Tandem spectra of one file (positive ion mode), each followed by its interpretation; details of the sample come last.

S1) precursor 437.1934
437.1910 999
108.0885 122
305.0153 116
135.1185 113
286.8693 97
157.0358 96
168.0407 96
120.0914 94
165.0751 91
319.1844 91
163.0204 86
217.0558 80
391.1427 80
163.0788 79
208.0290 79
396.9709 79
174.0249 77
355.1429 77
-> Tentative composition C24H30NaO6+. This scan alone may not settle the call. It comes off at 367 s.

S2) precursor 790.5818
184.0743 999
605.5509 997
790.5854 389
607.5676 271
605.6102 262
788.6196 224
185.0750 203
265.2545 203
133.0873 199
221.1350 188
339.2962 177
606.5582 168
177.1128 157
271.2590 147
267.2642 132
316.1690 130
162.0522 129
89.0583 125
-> No confident match or formula. It comes off at 456 s.

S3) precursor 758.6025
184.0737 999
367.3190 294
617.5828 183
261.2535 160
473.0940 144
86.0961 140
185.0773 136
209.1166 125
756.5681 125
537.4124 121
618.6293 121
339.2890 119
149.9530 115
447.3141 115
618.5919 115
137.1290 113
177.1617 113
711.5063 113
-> Tentative composition C43H85NO7P+. Likely class: Glycerophospholipids. It comes off at 506 s.

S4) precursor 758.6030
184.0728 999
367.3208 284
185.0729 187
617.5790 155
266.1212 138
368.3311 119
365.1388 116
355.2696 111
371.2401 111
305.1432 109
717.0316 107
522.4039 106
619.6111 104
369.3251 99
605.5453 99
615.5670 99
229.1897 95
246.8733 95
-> Fragment formulas: 367.3208 C23H43O3+, 184.0728 C5H15NO4P+. Tentative composition C43H85NO7P+. It comes off at 507 s.

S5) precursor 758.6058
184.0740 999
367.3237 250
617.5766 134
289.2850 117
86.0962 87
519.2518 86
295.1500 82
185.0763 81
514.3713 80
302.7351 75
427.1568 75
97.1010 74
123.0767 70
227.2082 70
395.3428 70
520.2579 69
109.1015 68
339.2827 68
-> Fragments: 184.0740 C5H15NO4P+, 109.1015 C8H13+, 97.1010 C7H13+, 86.0962 C5H12N+. Tentative composition C43H85NO7P+. It comes off at 517 s.

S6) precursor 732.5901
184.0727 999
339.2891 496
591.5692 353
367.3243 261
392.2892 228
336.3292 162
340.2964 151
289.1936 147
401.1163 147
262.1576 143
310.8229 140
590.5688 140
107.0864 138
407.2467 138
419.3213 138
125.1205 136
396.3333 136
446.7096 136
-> Fragment formulas: 339.2891 C21H39O3+, 184.0727 C5H15NO4P+. Tentative composition C41H83NO7P+. It comes off at 535 s.

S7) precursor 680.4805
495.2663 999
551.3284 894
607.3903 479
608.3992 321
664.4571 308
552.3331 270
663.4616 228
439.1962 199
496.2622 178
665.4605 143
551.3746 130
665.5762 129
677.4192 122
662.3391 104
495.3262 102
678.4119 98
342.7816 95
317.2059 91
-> Main product ions: 607.3903 C38H56O4P+, 551.3284 C34H48O4P+, 496.2622 C29H39NO4P+, 495.2663 C30H40O4P+. [M+NH4]+ of C42H63O4P, probably Tris(2,4-di-tert-butylphenyl)phosphate, CC(C)(C)c1ccc(OP(=O)(Oc2ccc(C(C)(C)C)cc2C(C)(C)C)Oc2ccc(C(C)(C)C)cc2C(C)(C)C)c(C(C)(C)C)c1. Likely class: Organic phosphoric acids and derivatives. It comes off at 578 s.
Possible structures for C42H63O4P [M+NH4]+ (probability): Tris(2,4-di-tert-butylphenyl)phosphate, CC(C)(C)c1ccc(OP(=O)(Oc2ccc(C(C)(C)C)cc2C(C)(C)C)Oc2ccc(C(C)(C)C)cc2C(C)(C)C)c(C(C)(C)C)c1, p=76%; none of these, p=24%

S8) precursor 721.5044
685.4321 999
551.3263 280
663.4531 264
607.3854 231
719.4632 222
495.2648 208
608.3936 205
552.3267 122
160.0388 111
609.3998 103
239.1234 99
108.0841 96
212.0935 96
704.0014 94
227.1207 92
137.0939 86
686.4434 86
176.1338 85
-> Tentative composition C44H70N2O4P+. Another ion of the same compound would help confirm this. It comes off at 582 s.

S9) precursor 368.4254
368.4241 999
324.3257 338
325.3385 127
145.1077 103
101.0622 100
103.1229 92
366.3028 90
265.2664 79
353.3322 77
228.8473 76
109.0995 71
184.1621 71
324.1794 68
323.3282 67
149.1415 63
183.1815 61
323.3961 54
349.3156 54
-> Tentative composition C25H54N+. This scan alone may not settle the call. It comes off at 592 s.

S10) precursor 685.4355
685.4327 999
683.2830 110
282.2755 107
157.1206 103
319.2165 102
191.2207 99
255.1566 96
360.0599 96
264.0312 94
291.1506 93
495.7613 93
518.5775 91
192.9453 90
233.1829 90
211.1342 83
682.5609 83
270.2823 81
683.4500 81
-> Tentative composition C42H63NaO4P+. Another ion of the same compound would help confirm this. It comes off at 613 s.

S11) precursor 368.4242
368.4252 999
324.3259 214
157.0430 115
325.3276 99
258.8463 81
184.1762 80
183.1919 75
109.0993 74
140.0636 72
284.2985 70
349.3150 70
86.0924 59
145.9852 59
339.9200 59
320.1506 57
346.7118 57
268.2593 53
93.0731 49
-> Tentative composition C25H54N+. This scan alone may not settle the call. It comes off at 624 s.

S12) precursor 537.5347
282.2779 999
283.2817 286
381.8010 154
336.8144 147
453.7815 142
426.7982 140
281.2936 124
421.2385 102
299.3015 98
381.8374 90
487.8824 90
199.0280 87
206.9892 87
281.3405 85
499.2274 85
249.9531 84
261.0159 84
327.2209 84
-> Tentative composition C34H69N2O2+. It comes off at 637 s.
Possible structures for C34H68N2O2 [M+H]+ (probability): N-[2-(hexadecanoylamino)ethyl]hexadecanamide, CCCCCCCCCCCCCCCC(=O)NCCNC(=O)CCCCCCCCCCCCCCC, p=20%; none of these, p=80%

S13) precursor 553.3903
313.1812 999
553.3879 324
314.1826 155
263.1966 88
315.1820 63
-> Fragments: 313.1812 C15H30NaO3S+, 263.1966 C15H28NaO2+. Tentative composition C30H58NaO5S+. It comes off at 661 s.
Possible structures for C30H58O5S [M+Na]+ (probability): Didodecyl 3,3'-sulphinylbispropionate, CCCCCCCCCCCCOC(=O)CC[S+]([O-])CCC(=O)OCCCCCCCCCCCC, p=37%; none of these, p=63%

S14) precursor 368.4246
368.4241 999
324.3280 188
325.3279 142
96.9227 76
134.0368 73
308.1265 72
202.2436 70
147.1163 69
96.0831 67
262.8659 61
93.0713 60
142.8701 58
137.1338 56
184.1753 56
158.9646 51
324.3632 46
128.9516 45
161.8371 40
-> Tentative composition C25H54N+. This scan alone may not settle the call. It comes off at 719 s.

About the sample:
Organism or sample type: Mus musculus
Mass spectrometer: maXis
Genotype: specific pathogen free
Method: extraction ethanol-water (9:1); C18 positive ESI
Health: healthy
Extract: ethanol-water (9:1)
Sex: female
Dataset: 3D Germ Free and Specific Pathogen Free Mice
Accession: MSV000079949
